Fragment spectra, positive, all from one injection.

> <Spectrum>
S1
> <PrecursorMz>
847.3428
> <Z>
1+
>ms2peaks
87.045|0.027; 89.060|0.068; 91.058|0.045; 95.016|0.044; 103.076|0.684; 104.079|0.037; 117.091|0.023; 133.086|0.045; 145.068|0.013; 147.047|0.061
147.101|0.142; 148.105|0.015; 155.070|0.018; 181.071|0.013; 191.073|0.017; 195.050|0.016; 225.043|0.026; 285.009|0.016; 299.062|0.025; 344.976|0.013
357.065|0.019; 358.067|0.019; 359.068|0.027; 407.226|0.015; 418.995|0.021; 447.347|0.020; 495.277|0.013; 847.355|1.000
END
Low-mass fragments fit 133.086 C6H13O3+, 103.076 C5H11O2+, 89.060 C4H9O2+. RT 8.5 min.

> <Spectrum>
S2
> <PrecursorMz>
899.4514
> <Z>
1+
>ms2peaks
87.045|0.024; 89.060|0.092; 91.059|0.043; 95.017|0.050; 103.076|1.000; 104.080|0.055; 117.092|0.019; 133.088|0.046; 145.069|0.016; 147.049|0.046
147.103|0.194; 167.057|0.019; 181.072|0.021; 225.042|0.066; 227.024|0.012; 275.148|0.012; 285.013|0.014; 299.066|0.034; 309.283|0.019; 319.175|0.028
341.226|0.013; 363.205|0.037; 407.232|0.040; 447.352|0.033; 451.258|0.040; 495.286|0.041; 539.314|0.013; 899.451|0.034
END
Low-mass fragments fit 103.076 C5H11O2+, 89.060 C4H9O2+. RT 10.8 min.

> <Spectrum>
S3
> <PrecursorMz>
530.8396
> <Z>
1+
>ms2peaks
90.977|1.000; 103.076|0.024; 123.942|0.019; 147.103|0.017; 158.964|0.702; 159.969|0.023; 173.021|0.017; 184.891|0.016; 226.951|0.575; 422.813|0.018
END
Reads as salt cluster ion (C5H9O12Cl2Na7K+). Confidence 0.85. RT 10.8 min.

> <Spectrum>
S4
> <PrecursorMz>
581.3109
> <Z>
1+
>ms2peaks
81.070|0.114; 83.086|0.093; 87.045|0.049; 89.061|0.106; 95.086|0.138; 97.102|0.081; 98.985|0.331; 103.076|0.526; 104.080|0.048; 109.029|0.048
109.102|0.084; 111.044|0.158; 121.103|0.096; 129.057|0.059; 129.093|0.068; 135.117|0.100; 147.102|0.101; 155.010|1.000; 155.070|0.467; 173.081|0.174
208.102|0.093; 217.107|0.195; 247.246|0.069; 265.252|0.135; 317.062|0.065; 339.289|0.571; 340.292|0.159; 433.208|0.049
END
Low-mass fragments fit 147.102 C7H15O3+, 135.117 C10H15+, 111.044 C6H7O2+, 109.102 C8H13+, 103.076 C5H11O2+, 97.102 C7H13+, 95.086 C7H11+, 83.086 C6H11+, 81.070 C6H9+. RT 6.0 min.

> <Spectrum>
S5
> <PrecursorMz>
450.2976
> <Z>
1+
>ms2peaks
81.070|0.053 [C6H9+]; 83.050|0.045 [C5H7O+]; 83.086|0.040; 84.081|0.042 [C5H10N+]; 95.086|0.059 [C7H11+]; 98.985|0.044 [H4O4P+]; 109.101|0.037; 111.044|0.117 [C6H7O2+]; 127.075|0.035; 129.055|0.036
155.010|0.045 [C3H8O5P+]; 155.070|1.000; 156.073|0.099; 173.021|0.031; 173.081|0.260; 217.107|0.213; 278.284|0.570 [C19H36N+ loss of C3H9O6P]; 279.287|0.148; 296.294|0.386 [C19H38NO+ loss of C3H7O5P]; 297.298|0.091
376.261|0.058 [C19H39NO4P+ loss of C3H6O2]; 389.180|0.095; 432.287|0.188 [C22H43NO5P+ loss of H2O]; 433.206|0.775; 433.289|0.043; 434.210|0.236; 435.211|0.039; 450.297|0.266 [C22H45NO6P+ (precursor)]
END
Probably LPE O-17:2, C22H44NO6P, as [M+H]+. Confidence 0.77. RT 6.1 min.

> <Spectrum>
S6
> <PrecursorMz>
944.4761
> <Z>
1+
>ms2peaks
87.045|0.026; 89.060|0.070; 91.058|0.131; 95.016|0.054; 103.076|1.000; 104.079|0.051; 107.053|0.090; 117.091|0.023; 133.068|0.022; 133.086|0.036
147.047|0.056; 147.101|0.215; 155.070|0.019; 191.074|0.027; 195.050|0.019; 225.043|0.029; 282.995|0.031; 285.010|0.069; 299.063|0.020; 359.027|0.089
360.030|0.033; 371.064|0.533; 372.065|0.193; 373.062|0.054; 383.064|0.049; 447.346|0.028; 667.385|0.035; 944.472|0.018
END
Low-mass fragments fit 103.076 C5H11O2+, 89.060 C4H9O2+. RT 8.2 min.

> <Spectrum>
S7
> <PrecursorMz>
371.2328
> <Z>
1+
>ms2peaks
95.086|0.023; 119.086|0.010; 121.065|0.015; 123.080|0.875 [C8H11O+]; 124.084|0.091; 149.071|0.035; 160.063|0.014; 162.019|1.000; 163.022|0.021; 175.086|0.319 [C10H11N2O+ loss of C12H20O2]
176.090|0.039; 177.065|0.035; 193.097|0.866 [C10H13N2O2+ loss of C12H18O]; 194.100|0.108; 268.263|0.437; 269.266|0.094; 297.159|0.054 [C18H21N2O2+ loss of C4H10O]; 298.162|0.014; 299.138|0.014; 315.170|0.661 [C18H23N2O3+ loss of C4H8]
316.173|0.156; 317.175|0.014; 371.232|0.302 [C22H31N2O3+ (precursor)]
END
Ion C22H31N2O3+, likely [M+H]+ of C22H30N2O3; structure open. This scan alone may not settle the call. Confidence 0.84. RT 5.7 min.

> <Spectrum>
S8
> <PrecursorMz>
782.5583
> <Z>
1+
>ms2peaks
81.070|0.139 [C6H9+]; 83.086|0.038; 87.045|0.049 [C4H7O2+]; 89.060|0.398 [C4H9O2+]; 91.059|0.035; 93.070|0.026; 95.017|0.049; 95.086|0.152 [C7H11+]; 103.076|0.556 [C5H11O2+]; 104.079|0.042
107.086|0.027; 109.102|0.076 [C8H13+]; 117.091|0.027; 123.117|0.035; 133.086|0.275 [C6H13O3+]; 147.047|0.046; 147.101|0.120 [C7H15O3+]; 155.072|0.038; 177.112|0.083 [C8H17O4+]; 225.043|0.040
297.045|0.067 [C9H13O11+]; 298.052|0.024; 299.064|0.026; 307.263|1.000 [C20H35O2+]; 308.266|0.238; 344.976|0.036; 351.296|0.030; 447.347|0.038
END
Ion C40H80NO13+, likely [M+NH4]+ of C40H76O13; structure open. Confidence 0.75. RT 7.7 min.
Candidates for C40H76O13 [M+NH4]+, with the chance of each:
  CCCCCC=CCC=CCCCCCCCC(=O)OCCOCCOCCOCCOCCOCCOCCOCCOCCOCCOCCO (in silico) (0.20)
  something else (0.80)

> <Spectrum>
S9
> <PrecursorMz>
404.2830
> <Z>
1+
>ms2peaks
131.085|0.012; 140.037|1.000 [C3H10NO3S+]; 141.041|0.036; 142.033|0.030; 155.070|0.011; 159.117|0.019; 173.132|0.705 [C13H17+]; 185.132|0.052 [C14H17+]; 211.148|0.012; 253.195|0.027
255.210|0.264 [C19H27+ loss of C2H15NO4S]; 389.181|0.012; 389.267|0.018; 404.283|0.066 [C21H42NO4S+ (precursor)]
END
[M+H]+ of C21H41NO4S; a weak lead is 2-[methyl-[(Z)-octadec-9-enoyl]amino]ethanesulfonic acid, CCCCCCCCC=CCCCCCCCC(=O)N(C)CCS(=O)(=O)O or something close to it. Confidence 0.63. RT 6.9 min.
Candidates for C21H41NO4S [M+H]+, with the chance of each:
  2-[methyl-[(Z)-octadec-9-enoyl]amino]ethanesulfonic acid, CCCCCCCCC=CCCCCCCCC(=O)N(C)CCS(=O)(=O)O (0.63)
  something else (0.37)

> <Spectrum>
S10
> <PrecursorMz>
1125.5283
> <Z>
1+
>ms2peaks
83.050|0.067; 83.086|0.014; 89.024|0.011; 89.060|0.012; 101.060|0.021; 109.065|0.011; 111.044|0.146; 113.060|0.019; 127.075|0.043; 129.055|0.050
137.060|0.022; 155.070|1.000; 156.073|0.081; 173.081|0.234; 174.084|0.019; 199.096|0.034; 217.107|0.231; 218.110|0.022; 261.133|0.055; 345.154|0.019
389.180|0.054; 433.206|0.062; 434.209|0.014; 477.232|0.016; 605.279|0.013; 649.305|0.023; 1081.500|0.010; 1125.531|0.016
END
Low-mass fragments fit 111.044 C6H7O2+, 83.050 C5H7O+. RT 5.9 min.

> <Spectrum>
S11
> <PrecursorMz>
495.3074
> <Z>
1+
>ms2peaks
81.070|0.070 [C6H9+]; 83.086|0.034; 89.060|0.029; 93.070|0.011; 95.016|0.012; 95.086|0.087 [C7H11+]; 97.102|0.039; 98.985|0.604 [H4O4P+]; 103.076|0.144 [C5H11O2+]; 109.101|0.058 [C8H13+]
111.117|0.016; 116.995|0.012; 121.101|0.014; 123.117|0.027; 133.086|0.015; 147.047|0.012; 147.101|0.034; 155.010|1.000 [C3H8O5P+]; 155.069|0.012; 156.014|0.036
173.021|0.216 [C3H10O6P+]; 227.022|0.013; 229.047|0.132 [C6H14O7P+]; 230.050|0.012; 247.057|0.021; 285.009|0.020; 299.062|0.034; 447.347|0.030
END
Ion C24H48O8P+, likely [M+H]+ of C24H47O8P; structure open. Class: Glycerophospholipids. Confidence 0.98. RT 6.7 min.

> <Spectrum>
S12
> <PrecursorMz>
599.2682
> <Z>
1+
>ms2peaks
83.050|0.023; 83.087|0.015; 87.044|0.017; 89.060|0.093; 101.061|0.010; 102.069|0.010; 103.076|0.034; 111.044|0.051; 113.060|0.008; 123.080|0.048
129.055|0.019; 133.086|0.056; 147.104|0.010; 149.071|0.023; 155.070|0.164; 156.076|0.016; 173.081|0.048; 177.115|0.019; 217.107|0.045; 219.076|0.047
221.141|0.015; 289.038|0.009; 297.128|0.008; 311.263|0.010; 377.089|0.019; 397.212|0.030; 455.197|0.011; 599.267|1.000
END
Low-mass fragments fit 133.086 C6H13O3+, 123.080 C8H11O+, 111.044 C6H7O2+, 103.076 C5H11O2+, 89.060 C4H9O2+, 87.044 C4H7O2+, 83.050 C5H7O+. Possible markers: 133.086 (polyethylene glycol unit), 89.060 (polyethylene glycol unit). RT 5.6 min.

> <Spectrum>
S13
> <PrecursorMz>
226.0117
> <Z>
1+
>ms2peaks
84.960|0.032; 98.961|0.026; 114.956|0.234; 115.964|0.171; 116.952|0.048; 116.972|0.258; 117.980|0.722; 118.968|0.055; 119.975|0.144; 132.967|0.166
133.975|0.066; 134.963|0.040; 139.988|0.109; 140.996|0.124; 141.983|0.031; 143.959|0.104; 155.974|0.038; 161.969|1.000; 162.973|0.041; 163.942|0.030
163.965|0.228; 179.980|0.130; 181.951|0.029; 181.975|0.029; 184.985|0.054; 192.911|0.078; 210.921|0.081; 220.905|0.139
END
Reads as inorganic or metal-containing ion. Confidence 0.80. RT 11.1 min.

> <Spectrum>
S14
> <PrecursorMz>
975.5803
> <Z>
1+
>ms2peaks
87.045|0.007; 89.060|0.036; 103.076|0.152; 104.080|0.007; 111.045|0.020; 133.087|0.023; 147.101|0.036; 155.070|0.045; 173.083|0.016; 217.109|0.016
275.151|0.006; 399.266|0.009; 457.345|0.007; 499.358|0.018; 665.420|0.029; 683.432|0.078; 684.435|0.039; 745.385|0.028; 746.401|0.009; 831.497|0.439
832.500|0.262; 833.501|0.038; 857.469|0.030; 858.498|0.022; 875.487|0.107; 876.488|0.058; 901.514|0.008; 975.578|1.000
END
Low-mass fragments fit 103.076 C5H11O2+, 89.060 C4H9O2+. RT 7.5 min.

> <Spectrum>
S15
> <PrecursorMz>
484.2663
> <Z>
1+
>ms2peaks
81.070|0.065 [C6H9+]; 83.086|0.055 [C6H11+]; 85.102|0.046 [C6H13+]; 88.040|0.491 [C3H6NO2+]; 89.043|0.018; 95.086|0.093 [C7H11+]; 97.102|0.046 [C7H13+]; 98.985|0.093 [H4O4P+]; 103.076|0.014; 106.050|0.230 [C3H8NO3+]
109.101|0.052 [C8H13+]; 111.117|0.038; 123.117|0.041 [C9H15+]; 125.132|0.016; 137.133|0.026; 155.010|0.293 [C3H8O5P+]; 155.070|0.025; 173.021|0.058 [C3H10O6P+]; 184.073|0.022; 266.247|0.015
299.258|1.000 [C18H35O3+ loss of C3H8NO6P]; 300.261|0.243; 301.264|0.017; 312.253|0.083 [C18H34NO3+ loss of C3H9O6P]; 313.257|0.018; 379.224|0.149 [C18H36O6P+ loss of C3H7NO3]; 380.227|0.036; 447.347|0.016
END
Tentatively the lipid LPS 15:0 (C21H42NO9P, [M+H]+). Confidence 0.53. RT 5.6 min.

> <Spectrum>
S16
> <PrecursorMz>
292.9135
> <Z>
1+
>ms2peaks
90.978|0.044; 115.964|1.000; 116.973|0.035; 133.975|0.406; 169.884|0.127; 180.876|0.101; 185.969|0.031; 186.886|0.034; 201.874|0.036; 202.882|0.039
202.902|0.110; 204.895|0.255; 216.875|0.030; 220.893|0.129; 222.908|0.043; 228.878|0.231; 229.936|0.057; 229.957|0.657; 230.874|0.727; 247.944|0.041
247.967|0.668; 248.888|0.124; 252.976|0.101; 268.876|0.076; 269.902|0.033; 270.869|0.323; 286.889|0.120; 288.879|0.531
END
Reads as inorganic or metal-containing ion. Confidence 0.80. RT 10.9 min.

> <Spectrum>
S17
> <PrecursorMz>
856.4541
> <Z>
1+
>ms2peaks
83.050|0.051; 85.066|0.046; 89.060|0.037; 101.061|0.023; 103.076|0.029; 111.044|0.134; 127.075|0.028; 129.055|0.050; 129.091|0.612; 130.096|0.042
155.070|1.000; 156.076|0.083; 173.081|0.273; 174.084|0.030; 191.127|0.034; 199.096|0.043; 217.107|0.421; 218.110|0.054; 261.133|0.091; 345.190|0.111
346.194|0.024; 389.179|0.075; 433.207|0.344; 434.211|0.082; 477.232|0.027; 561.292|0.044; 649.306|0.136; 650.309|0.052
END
Low-mass fragments fit 129.091 C7H13O2+, 111.044 C6H7O2+, 83.050 C5H7O+. RT 5.6 min.

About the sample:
Organism: Homo sapiens
Mass spectrometer: Q Exactive
Preparation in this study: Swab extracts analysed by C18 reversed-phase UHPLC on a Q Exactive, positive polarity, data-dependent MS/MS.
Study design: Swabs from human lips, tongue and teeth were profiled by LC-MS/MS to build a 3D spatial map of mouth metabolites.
Material: mouth swab
Method: C18 RP-UHPLC, Q Exactive, positive mode
Title: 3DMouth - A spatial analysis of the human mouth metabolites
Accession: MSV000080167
